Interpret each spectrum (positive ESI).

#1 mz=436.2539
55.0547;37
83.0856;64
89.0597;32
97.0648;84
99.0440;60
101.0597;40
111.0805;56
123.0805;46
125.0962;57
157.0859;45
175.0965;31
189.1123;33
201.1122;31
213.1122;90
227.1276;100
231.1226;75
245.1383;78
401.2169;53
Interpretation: Ion formula probably C20H38NO9+. Elutes at 3.8 min.
Fragment ions: 55.0547 C4H7+; 83.0856 C6H11+; 89.0597 C4H9O2+; 97.0648 C6H9O+; 99.0440 C5H7O2+; 101.0597 C5H9O2+; 111.0805 C7H11O+; 123.0805 C8H11O+; 125.0962 C8H13O+; 157.0859 C8H13O3+; 175.0965 C8H15O4+; 189.1123 C9H17O4+; 201.1122 C10H17O4+; 213.1122 C11H17O4+; 227.1276 C12H19O4+; 231.1226 C11H19O5+; 245.1383 C12H21O5+; 401.2169 C20H33O8+ (H2O + NH3 lost)

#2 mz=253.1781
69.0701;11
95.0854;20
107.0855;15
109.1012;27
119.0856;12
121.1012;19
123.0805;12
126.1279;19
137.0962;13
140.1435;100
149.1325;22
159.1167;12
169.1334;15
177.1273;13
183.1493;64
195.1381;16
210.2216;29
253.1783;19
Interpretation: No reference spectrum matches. No confident formula. Fragments with one fitting formula: 149.1325 C11H17+, 137.0962 C9H13O+, 123.0805 C8H11O+, 119.0856 C9H11+, 109.1012 C8H13+, 107.0855 C8H11+, 95.0854 C7H11+, 69.0701 C5H9+. Elutes at 3.8 min.

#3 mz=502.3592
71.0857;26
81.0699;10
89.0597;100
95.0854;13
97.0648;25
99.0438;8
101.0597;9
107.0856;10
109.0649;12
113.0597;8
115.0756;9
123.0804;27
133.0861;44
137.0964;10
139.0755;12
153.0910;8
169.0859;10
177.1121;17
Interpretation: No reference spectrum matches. No confident formula. Fragments with one fitting formula: 139.0755 C8H11O2+, 137.0964 C9H13O+, 133.0861 C6H13O3+, 123.0804 C8H11O+, 115.0756 C6H11O2+, 113.0597 C6H9O2+, 109.0649 C7H9O+, 107.0856 C8H11+, 101.0597 C5H9O2+, 99.0438 C5H7O2+, 97.0648 C6H9O+, 95.0854 C7H11+, 89.0597 C4H9O2+, 81.0699 C6H9+, 71.0857 C5H11+. Elutes at 3.8 min.

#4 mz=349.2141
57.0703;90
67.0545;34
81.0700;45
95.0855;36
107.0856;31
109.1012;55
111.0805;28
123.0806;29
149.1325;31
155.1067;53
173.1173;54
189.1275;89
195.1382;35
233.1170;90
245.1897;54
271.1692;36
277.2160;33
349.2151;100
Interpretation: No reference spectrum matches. No confident formula. Fragments with one fitting formula: 173.1173 C9H17O3+, 155.1067 C9H15O2+, 149.1325 C11H17+, 123.0806 C8H11O+, 111.0805 C7H11O+, 109.1012 C8H13+, 107.0856 C8H11+, 95.0855 C7H11+, 81.0700 C6H9+, 67.0545 C5H7+, 57.0703 C4H9+. Elutes at 3.8 min.

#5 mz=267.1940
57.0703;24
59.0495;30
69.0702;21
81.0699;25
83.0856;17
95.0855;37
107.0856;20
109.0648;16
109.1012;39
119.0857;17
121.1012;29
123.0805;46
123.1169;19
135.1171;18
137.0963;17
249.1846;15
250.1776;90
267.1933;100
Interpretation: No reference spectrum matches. No confident formula. Precursor loses H2O to 249.1846. Fragments with one fitting formula: 137.0963 C9H13O+, 135.1171 C10H15+, 123.0805 C8H11O+, 119.0857 C9H11+, 109.1012 C8H13+, 109.0648 C7H9O+, 107.0856 C8H11+, 95.0855 C7H11+, 83.0856 C6H11+, 81.0699 C6H9+, 69.0702 C5H9+, 59.0495 C3H7O+, 57.0703 C4H9+. Elutes at 3.8 min.

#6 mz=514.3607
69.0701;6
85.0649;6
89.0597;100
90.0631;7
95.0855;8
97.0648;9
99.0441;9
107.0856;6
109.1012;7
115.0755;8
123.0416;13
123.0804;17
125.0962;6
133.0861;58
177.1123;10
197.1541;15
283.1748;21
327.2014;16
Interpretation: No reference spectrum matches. No confident formula. Fragments with one fitting formula: 133.0861 C6H13O3+, 125.0962 C8H13O+, 123.0804 C8H11O+, 115.0755 C6H11O2+, 109.1012 C8H13+, 107.0856 C8H11+, 99.0441 C5H7O2+, 97.0648 C6H9O+, 95.0855 C7H11+, 89.0597 C4H9O2+, 85.0649 C5H9O+, 69.0701 C5H9+. Elutes at 3.8 min.

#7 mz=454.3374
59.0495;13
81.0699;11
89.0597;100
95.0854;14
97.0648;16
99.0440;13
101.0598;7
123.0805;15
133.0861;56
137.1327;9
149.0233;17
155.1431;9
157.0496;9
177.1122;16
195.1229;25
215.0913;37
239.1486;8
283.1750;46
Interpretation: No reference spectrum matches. Candidate ion formulas, none certain: C22H48NO8+ (100% of fragment height). The first would be C22H44O8 as [M+NH4]+. Assuming C22H48NO8+: fragment formulas: 283.1750 C12H27O7+, 239.1486 C10H23O6+, 215.0913 C10H15O5+, 195.1229 C8H19O5+, 177.1122 C8H17O4+, 157.0496 C7H9O4+, 155.1431 C10H19O+, 149.0233 C8H5O3+, 137.1327 C10H17+, 133.0861 C6H13O3+, 123.0805 C8H11O+, 101.0598 C5H9O2+, 99.0440 C5H7O2+, 97.0648 C6H9O+, 95.0854 C7H11+, 89.0597 C4H9O2+, 81.0699 C6H9+, 59.0495 C3H7O+. Elutes at 3.8 min.

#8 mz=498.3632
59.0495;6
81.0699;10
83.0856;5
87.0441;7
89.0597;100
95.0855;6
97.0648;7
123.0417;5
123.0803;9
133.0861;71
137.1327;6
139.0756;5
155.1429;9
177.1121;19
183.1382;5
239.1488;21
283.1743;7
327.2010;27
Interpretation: Ion formula probably C24H52NO9+. (p = 0.60). Elutes at 3.9 min.
Fragment ions: 59.0495 C3H7O+; 81.0699 C6H9+; 83.0856 C6H11+; 87.0441 C4H7O2+; 89.0597 C4H9O2+; 95.0855 C7H11+; 97.0648 C6H9O+; 123.0803 C8H11O+; 133.0861 C6H13O3+; 137.1327 C10H17+; 139.0756 C8H11O2+; 155.1429 C10H19O+; 177.1121 C8H17O4+; 183.1382 C11H19O2+; 239.1488 C10H23O6+; 283.1743 C12H27O7+; 327.2010 C14H31O8+

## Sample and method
Mass spectrometer: Q Exactive
Run type: blank
Study: Mice GI lumen contents
